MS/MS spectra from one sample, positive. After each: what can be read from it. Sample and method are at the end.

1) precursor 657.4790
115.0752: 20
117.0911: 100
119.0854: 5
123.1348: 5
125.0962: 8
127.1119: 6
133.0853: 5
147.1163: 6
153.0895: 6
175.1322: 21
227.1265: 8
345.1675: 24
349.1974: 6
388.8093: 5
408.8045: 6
Small ions: 147.1163 C11H15+, 127.1119 C8H15O+, 125.0962 C8H13O+, 117.0911 C6H13O2+, 115.0752 C6H11O2+. No confident formula. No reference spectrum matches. RT = 4.7 min

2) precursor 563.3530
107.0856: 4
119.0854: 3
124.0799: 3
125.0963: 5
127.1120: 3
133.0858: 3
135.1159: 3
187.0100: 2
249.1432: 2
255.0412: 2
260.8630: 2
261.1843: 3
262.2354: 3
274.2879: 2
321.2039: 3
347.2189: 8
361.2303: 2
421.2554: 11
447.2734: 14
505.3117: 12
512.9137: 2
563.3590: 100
Small ions: 133.0858 C6H13O3+, 127.1120 C8H15O+, 125.0963 C8H13O+, 119.0854 C9H11+, 107.0856 C8H11+. No confident formula. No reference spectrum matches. RT = 5.2 min

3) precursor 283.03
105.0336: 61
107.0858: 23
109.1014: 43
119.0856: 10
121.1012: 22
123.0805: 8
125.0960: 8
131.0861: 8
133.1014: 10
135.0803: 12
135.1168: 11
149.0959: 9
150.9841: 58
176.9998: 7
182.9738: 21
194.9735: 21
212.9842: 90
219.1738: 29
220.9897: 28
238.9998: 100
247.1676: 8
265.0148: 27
No confident formula. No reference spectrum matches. RT = 4.9 min

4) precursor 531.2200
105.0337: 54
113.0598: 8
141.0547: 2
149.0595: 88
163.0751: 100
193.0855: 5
Small ions: 113.0598 C6H9O2+. No confident formula. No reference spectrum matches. RT = 5.5 min

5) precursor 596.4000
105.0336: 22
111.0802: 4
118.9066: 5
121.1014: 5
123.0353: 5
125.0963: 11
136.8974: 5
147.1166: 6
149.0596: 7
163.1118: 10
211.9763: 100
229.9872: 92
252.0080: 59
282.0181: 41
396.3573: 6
Small ions: 163.1118 C11H15O+, 147.1166 C11H15+, 125.0963 C8H13O+. No confident formula. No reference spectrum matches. RT = 4.9 min

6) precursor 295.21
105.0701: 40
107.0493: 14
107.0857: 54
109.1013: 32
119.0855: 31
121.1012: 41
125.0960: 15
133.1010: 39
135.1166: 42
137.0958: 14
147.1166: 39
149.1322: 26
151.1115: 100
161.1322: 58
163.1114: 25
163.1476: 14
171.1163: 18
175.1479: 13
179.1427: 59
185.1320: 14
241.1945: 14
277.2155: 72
Small ions: 163.1476 C12H19+, 163.1114 C11H15O+, 161.1322 C12H17+, 151.1115 C10H15O+, 149.1322 C11H17+, 147.1166 C11H15+, 137.0958 C9H13O+, 135.1166 C10H15+, 133.1010 C10H13+, 125.0960 C8H13O+, 119.0855 C9H11+, 109.1013 C8H13+, 107.0857 C8H11+, 107.0493 C7H7O+, 105.0701 C8H9+. No confident formula. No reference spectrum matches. RT = 5.5 min

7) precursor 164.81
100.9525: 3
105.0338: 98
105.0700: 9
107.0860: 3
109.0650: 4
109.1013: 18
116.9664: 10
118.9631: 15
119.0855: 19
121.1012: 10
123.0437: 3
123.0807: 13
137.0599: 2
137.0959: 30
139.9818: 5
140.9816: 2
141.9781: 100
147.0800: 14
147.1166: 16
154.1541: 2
No confident formula. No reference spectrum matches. RT = 4.9 min

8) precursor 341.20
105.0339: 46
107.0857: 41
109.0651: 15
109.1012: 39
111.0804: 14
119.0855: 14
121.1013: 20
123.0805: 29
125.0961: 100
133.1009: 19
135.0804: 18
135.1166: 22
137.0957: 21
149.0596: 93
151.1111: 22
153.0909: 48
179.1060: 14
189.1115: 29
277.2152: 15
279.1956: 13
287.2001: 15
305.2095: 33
Small ions: 137.0957 C9H13O+, 135.1166 C10H15+, 135.0804 C9H11O+, 133.1009 C10H13+, 125.0961 C8H13O+, 123.0805 C8H11O+, 119.0855 C9H11+, 111.0804 C7H11O+, 109.1012 C8H13+, 109.0651 C7H9O+, 107.0857 C8H11+. No confident formula. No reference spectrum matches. RT = 4.6 min

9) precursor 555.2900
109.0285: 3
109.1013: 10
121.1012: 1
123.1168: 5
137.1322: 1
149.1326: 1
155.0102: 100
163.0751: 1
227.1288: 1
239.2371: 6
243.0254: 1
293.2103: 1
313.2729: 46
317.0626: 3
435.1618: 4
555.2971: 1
Small ions: 109.1013 C8H13+. No confident formula. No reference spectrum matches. RT = 5.3 min

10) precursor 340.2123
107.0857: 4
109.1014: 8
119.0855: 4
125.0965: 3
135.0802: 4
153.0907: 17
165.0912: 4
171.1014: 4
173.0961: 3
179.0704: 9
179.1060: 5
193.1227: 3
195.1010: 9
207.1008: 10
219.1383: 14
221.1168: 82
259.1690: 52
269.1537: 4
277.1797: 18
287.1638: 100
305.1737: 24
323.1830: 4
Small ions: 109.1014 C8H13+. No confident formula. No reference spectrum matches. RT = 4.7 min

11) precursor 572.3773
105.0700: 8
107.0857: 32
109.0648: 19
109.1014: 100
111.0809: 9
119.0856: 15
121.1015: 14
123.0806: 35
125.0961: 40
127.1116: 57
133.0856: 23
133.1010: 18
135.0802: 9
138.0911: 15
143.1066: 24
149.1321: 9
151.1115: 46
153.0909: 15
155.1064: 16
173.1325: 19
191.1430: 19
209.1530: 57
Small ions: 173.1325 C13H17+, 155.1064 C9H15O2+, 151.1115 C10H15O+, 149.1321 C11H17+, 143.1066 C8H15O2+, 138.0911 C8H12NO+, 135.0802 C9H11O+, 133.1010 C10H13+, 133.0856 C6H13O3+, 127.1116 C8H15O+, 125.0961 C8H13O+, 123.0806 C8H11O+, 119.0856 C9H11+, 111.0809 C7H11O+, 109.1014 C8H13+, 109.0648 C7H9O+, 107.0857 C8H11+, 105.0700 C8H9+. No confident formula. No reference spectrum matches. RT = 5.2 min

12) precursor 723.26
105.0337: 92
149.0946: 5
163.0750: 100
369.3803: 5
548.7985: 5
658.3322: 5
No confident formula. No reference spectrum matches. RT = 5.5 min

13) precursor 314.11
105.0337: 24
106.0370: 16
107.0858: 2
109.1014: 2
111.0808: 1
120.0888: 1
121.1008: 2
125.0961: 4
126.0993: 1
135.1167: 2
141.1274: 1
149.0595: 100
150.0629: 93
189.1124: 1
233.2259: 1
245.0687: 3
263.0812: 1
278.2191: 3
Composition C18H17O5+; not identified further. The selected precursor is its M+1 isotope peak. (p = 0.95). RT = 4.6 min

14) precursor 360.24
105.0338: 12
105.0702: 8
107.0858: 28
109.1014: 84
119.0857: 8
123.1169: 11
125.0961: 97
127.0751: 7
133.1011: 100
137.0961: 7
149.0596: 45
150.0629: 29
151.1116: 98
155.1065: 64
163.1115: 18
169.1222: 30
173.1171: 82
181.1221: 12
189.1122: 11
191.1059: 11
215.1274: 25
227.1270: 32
Small ions: 169.1222 C10H17O2+, 155.1065 C9H15O2+, 151.1116 C10H15O+, 137.0961 C9H13O+, 133.1011 C10H13+, 127.0751 C7H11O2+, 125.0961 C8H13O+, 123.1169 C9H15+, 119.0857 C9H11+, 109.1014 C8H13+, 107.0858 C8H11+, 105.0702 C8H9+. No confident formula. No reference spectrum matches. RT = 4.9 min

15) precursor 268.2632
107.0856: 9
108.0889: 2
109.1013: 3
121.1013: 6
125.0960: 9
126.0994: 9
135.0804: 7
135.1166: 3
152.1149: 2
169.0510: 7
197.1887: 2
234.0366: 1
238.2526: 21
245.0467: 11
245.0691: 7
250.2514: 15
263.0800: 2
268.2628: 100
Small ions: 125.0960 C8H13O+, 109.1013 C8H13+. No confident formula. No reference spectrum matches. RT = 4.7 min

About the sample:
The study covers: Homo sapiens, Felis catus
Instrument: qExactive
Study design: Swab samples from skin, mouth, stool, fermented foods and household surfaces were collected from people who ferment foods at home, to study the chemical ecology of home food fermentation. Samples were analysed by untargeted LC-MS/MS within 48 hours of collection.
Extract: 70% methanol swab extract
Method: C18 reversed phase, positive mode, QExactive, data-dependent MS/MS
Study: Fermentation Festival Samples GNPS
